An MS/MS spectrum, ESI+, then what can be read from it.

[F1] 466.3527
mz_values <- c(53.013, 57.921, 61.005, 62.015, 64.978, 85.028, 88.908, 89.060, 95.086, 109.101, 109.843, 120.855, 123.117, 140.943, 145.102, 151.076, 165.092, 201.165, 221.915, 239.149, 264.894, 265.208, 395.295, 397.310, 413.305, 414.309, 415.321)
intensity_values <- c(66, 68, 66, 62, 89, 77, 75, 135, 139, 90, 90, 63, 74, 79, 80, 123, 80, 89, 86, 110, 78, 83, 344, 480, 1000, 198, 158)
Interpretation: Likely formula C27H44O5 ([M+NH4]+, ion C27H48NO5+). Class: Steroids and steroid derivatives. (p = 0.76). Observed at 304 s.
Fragment ions: 85.028 C4H5O2+; 95.086 C7H11+; 109.101 C8H13+; 123.117 C9H15+; 145.102 C11H13+; 151.076 C9H11O2+; 165.092 C10H13O2+; 201.165 C15H21+; 395.295 C27H39O2+; 413.305 C27H41O3+

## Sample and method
Organism: Homo sapiens
Acquired on: Q Exactive
Study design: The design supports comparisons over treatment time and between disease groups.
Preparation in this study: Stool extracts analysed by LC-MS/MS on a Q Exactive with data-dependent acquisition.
Clinical group: Crohn's disease
Time: week 4
Material: feces
Title: Untargeted Metabolomics Samples UCSD
Accession: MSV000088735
